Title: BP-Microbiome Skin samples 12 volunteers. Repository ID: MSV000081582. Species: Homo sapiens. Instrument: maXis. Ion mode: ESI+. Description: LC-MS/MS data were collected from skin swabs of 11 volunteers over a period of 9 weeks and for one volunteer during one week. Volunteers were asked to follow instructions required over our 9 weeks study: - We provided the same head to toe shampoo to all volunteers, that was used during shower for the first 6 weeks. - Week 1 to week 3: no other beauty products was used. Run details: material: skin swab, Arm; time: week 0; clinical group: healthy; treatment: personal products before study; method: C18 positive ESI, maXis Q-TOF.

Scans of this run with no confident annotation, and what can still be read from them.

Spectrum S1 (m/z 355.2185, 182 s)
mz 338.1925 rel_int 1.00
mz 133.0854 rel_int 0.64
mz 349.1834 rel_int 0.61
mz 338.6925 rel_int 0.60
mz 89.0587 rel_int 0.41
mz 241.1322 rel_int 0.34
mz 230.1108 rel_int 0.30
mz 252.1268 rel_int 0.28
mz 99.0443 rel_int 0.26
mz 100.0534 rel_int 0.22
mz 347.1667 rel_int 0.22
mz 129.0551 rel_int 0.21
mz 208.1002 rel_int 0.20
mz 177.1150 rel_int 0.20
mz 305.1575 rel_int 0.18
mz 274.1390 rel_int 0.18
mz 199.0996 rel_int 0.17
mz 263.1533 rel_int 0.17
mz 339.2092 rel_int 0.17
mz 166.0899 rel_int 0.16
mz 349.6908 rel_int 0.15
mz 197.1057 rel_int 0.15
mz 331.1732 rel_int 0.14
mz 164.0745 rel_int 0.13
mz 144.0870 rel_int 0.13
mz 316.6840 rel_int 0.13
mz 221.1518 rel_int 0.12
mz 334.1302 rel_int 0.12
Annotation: Neutral losses: NH3 to 338.1925. Low-mass fragments fit 89.0587 C4H9O2+. Possible markers: 89.0587 (polyethylene glycol unit). No formula scored well. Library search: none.

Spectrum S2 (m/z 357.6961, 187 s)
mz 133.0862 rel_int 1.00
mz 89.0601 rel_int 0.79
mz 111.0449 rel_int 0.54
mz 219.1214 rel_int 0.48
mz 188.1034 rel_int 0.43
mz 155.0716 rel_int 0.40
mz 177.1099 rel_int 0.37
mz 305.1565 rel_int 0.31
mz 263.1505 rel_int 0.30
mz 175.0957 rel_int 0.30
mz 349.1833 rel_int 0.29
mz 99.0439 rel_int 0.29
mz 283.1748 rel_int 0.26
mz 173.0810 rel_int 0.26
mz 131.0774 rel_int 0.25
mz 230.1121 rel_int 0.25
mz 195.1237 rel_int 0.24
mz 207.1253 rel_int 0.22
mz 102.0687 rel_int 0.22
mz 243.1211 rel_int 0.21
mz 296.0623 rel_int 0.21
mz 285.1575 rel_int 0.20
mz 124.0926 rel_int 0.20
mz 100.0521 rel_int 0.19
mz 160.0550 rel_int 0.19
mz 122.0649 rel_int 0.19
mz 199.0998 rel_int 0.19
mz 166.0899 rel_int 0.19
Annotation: Low-mass fragments fit 111.0449 C6H7O2+, 89.0601 C4H9O2+. Possible markers: 89.0601 (polyethylene glycol unit). No formula scored well. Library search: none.

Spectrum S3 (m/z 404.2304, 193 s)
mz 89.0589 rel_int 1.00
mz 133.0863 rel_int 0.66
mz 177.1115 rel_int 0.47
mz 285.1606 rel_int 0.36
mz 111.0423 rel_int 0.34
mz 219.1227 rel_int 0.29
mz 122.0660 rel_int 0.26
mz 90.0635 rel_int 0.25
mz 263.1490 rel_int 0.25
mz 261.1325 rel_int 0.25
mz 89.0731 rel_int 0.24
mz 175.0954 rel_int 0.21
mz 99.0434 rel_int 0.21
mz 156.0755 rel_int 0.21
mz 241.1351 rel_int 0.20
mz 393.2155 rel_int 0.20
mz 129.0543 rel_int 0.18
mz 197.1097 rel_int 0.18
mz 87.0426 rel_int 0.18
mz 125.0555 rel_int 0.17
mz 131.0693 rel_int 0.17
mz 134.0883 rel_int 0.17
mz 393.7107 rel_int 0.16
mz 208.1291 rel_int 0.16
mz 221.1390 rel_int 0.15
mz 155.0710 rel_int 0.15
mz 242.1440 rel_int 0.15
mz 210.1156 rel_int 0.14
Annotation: Low-mass fragments fit 89.0589 C4H9O2+, 87.0426 C4H7O2+. Possible markers: 89.0589 (polyethylene glycol unit). No formula scored well. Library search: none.
